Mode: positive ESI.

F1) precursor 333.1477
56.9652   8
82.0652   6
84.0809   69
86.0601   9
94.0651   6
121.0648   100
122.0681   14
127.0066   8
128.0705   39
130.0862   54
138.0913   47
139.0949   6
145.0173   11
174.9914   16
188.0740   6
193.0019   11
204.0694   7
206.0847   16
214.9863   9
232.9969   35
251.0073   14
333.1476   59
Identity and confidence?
By mass alone: 138.0913 C8H12NO+, 130.0862 C6H12NO2+, 128.0705 C6H10NO2+, 121.0648 C8H9O+, 94.0651 C6H8N+, 86.0601 C4H8NO+, 84.0809 C5H10N+, 82.0652 C5H8N+. Formula candidates: C14H25N2O5S+ (score 0.16, explains 64%). It comes off at 0.4 min.

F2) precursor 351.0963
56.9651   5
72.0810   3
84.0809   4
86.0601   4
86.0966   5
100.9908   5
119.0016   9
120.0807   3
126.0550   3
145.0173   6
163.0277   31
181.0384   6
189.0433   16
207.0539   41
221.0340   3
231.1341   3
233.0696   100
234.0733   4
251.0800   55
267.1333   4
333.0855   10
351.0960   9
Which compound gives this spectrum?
Precursor loses H2O to 333.0855, C6H10O5 to 189.0433. Formula candidates: C11H19N4O7S+ (score 0.47, explains 90%). It comes off at 0.4 min.

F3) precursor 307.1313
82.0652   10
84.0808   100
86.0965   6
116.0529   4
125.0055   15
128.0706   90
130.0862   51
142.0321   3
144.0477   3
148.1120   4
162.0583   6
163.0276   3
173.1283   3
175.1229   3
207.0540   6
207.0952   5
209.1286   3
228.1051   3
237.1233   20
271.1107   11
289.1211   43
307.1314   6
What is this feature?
Likely formula C12H22N2O5S ([M+H]+, ion C12H23N2O5S+). Likely class: Carboxylic acids and derivatives. It comes off at 0.4 min.
Peaks:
m/z 82.0652 C5H8N+
m/z 84.0808 C5H10N+
m/z 86.0965 C5H12N+
m/z 125.0055 C6H5OS+
m/z 128.0706 C6H10NO2+
m/z 130.0862 C6H12NO2+
m/z 148.1120 C10H14N+
m/z 162.0583 C6H12NO2S+
m/z 207.0952 C11H15N2S+
m/z 237.1233 C12H17N2O3+
m/z 271.1107 C12H19N2O3S+
m/z 289.1211 C12H21N2O4S+
m/z 307.1314 precursor

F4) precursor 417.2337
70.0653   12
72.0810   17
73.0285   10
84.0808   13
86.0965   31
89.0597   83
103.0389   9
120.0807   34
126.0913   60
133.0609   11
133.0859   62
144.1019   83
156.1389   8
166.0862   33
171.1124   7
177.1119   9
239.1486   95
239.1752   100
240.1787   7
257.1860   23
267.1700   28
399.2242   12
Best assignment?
Tentative composition C18H33N4O7+. It comes off at 0.6 min.
Peaks:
m/z 70.0653 C4H8N+
m/z 72.0810 C4H10N+
m/z 73.0285 C3H5O2+
m/z 84.0808 C5H10N+
m/z 86.0965 C5H12N+
m/z 89.0597 C4H9O2+
m/z 103.0389 C4H7O3+
m/z 120.0807 C8H10N+
m/z 126.0913 C7H12NO+
m/z 133.0609 C4H9N2O3+
m/z 144.1019 C7H14NO2+
m/z 156.1389 C9H18NO+
m/z 166.0862 C9H12NO2+
m/z 171.1124 C8H15N2O2+
m/z 177.1119 C8H17O4+
m/z 239.1486 C10H23O6+
m/z 239.1752 C13H23N2O2+
m/z 257.1860 C13H25N2O3+
m/z 267.1700 C14H23N2O3+
m/z 399.2242 C18H31N4O6+

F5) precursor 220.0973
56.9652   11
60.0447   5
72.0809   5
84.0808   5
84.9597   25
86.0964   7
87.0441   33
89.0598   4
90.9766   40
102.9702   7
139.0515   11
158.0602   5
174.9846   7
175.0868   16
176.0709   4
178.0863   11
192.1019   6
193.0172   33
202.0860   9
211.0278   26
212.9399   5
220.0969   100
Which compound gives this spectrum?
Tentative composition C12H14NO3+. This scan alone may not settle the call. Some main peaks are unassigned, so the spectrum may be mixed. It comes off at 0.9 min.

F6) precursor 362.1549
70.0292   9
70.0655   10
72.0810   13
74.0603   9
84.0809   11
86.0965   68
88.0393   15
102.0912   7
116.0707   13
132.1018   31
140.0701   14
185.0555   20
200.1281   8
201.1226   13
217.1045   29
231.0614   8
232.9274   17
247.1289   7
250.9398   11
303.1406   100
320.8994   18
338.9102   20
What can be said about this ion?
By mass alone: 132.1018 C6H14NO2+, 116.0707 C5H10NO2+, 102.0912 C5H12NO+, 88.0393 C3H6NO2+, 86.0965 C5H12N+, 84.0809 C5H10N+, 74.0603 C3H8NO+, 72.0810 C4H10N+, 70.0655 C4H8N+, 70.0292 C3H4NO+. It comes off at 1.0 min.

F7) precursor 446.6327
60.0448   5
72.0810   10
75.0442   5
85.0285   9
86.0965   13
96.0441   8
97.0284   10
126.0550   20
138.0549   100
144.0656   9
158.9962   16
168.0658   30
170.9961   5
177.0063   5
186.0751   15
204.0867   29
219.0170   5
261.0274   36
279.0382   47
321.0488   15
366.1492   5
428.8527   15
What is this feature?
By mass alone: 168.0658 C8H10NO3+, 144.0656 C6H10NO3+, 138.0549 C7H8NO2+, 126.0550 C6H8NO2+, 97.0284 C5H5O2+, 96.0441 C5H6NO+, 86.0965 C5H12N+, 85.0285 C4H5O2+, 75.0442 C3H7O2+, 72.0810 C4H10N+, 60.0448 C2H6NO+. It comes off at 1.4 min.

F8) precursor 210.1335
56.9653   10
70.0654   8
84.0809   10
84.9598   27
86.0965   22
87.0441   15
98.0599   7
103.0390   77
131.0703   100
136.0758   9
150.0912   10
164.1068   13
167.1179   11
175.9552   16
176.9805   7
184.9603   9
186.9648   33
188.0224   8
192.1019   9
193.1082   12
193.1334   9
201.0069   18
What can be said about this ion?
Tentative composition C8H20NO5+. It comes off at 1.4 min.
Peaks:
m/z 70.0654 C4H8N+
m/z 84.0809 C5H10N+
m/z 86.0965 C5H12N+
m/z 87.0441 C4H7O2+
m/z 98.0599 C5H8NO+
m/z 103.0390 C4H7O3+
m/z 131.0703 C6H11O3+
Candidates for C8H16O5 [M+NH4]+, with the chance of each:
2-[2-(2-hydroxyethoxy)ethoxy]ethyl acetate, CC(=O)OCCOCCOCCO, p=10%
none of these, p=90%

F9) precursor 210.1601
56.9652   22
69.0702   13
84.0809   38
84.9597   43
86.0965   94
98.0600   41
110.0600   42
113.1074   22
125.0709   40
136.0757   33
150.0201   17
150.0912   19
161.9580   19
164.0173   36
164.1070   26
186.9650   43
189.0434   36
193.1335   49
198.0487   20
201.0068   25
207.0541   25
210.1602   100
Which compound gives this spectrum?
Likely formula C11H19N3O ([M+H]+, ion C11H20N3O+). It comes off at 1.6 min.
Peaks:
m/z 69.0702 C5H9+
m/z 84.0809 C5H10N+
m/z 86.0965 C5H12N+
m/z 98.0600 C5H8NO+
m/z 110.0600 C6H8NO+
m/z 113.1074 C6H13N2+
m/z 125.0709 C6H9N2O+
m/z 136.0757 C8H10NO+
m/z 150.0912 C9H12NO+
m/z 164.1070 C10H14NO+
m/z 193.1335 C11H17N2O+
m/z 210.1602 precursor

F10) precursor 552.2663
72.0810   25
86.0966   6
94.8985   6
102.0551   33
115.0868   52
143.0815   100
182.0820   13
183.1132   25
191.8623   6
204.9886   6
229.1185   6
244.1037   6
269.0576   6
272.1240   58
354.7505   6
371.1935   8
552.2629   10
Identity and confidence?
By mass alone: 143.0815 C6H11N2O2+, 115.0868 C5H11N2O+, 102.0551 C4H8NO2+, 86.0966 C5H12N+, 72.0810 C4H10N+. It comes off at 1.7 min.

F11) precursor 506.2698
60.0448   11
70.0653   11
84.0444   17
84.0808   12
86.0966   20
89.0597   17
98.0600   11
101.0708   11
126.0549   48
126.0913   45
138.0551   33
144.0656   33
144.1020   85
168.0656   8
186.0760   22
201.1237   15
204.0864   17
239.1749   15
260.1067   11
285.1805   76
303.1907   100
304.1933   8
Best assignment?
Tentative composition C22H40N3O10+. It comes off at 2.4 min.
Peaks:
m/z 60.0448 C2H6NO+
m/z 70.0653 C4H8N+
m/z 84.0444 C4H6NO+
m/z 84.0808 C5H10N+
m/z 86.0966 C5H12N+
m/z 89.0597 C4H9O2+
m/z 98.0600 C5H8NO+
m/z 101.0708 C4H9N2O+
m/z 126.0549 C6H8NO2+
m/z 126.0913 C7H12NO+
m/z 138.0551 C7H8NO2+
m/z 144.0656 C6H10NO3+
m/z 144.1020 C7H14NO2+
m/z 168.0656 C8H10NO3+
m/z 186.0760 C8H12NO4+
m/z 201.1237 C9H17N2O3+
m/z 204.0864 C8H14NO5+
m/z 239.1749 C13H23N2O2+
m/z 260.1067 C18H14NO+
m/z 285.1805 C14H25N2O4+
m/z 303.1907 C14H27N2O5+

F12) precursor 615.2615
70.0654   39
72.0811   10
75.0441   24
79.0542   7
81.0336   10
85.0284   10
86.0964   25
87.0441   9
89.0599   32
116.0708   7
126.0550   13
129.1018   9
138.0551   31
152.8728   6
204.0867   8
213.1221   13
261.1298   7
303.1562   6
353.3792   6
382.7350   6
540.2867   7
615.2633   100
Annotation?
By mass alone: 138.0551 C7H8NO2+, 126.0550 C6H8NO2+, 116.0708 C5H10NO2+, 89.0599 C4H9O2+, 87.0441 C4H7O2+, 86.0964 C5H12N+, 85.0284 C4H5O2+, 81.0336 C5H5O+, 79.0542 C6H7+, 75.0441 C3H7O2+, 72.0811 C4H10N+, 70.0654 C4H8N+. It comes off at 2.5 min.

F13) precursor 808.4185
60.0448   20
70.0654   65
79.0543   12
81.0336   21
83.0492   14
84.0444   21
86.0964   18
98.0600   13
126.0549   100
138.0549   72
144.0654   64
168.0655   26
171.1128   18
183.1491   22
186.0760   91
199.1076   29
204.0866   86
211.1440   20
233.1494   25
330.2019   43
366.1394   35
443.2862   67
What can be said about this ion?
By mass alone: 171.1128 C8H15N2O2+, 168.0655 C8H10NO3+, 144.0654 C6H10NO3+, 138.0549 C7H8NO2+, 126.0549 C6H8NO2+, 98.0600 C5H8NO+, 86.0964 C5H12N+, 84.0444 C4H6NO+, 83.0492 C5H7O+, 81.0336 C5H5O+, 79.0543 C6H7+, 70.0654 C4H8N+, 60.0448 C2H6NO+. It comes off at 3.0 min.

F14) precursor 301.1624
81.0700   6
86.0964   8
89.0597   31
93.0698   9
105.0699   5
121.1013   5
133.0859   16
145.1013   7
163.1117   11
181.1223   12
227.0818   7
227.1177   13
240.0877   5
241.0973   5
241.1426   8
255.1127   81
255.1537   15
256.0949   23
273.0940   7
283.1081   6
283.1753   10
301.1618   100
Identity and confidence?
Precursor loses C2H4O2 to 241.1426. By mass alone: 163.1117 C11H15O+, 145.1013 C11H13+, 105.0699 C8H9+, 93.0698 C7H9+, 89.0597 C4H9O2+, 86.0964 C5H12N+, 81.0700 C6H9+. It comes off at 3.5 min.

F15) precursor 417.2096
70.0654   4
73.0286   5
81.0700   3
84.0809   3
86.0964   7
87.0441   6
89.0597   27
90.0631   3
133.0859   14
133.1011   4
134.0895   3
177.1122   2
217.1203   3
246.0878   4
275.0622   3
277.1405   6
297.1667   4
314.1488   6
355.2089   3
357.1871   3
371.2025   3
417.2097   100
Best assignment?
By mass alone: 89.0597 C4H9O2+, 87.0441 C4H7O2+, 86.0964 C5H12N+, 84.0809 C5H10N+, 81.0700 C6H9+, 73.0286 C3H5O2+, 70.0654 C4H8N+. It comes off at 3.5 min.

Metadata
Organism: Homo sapiens
MS platform: Q Exactive
Study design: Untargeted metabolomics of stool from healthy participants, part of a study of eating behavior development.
Sample metadata: method: C18 RP-UHPLC, Q Exactive, positive mode; clinical group: healthy; material: stool; extract: ethanol-water (9:1)
Title: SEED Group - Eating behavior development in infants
Tags: Metabolomics
Repository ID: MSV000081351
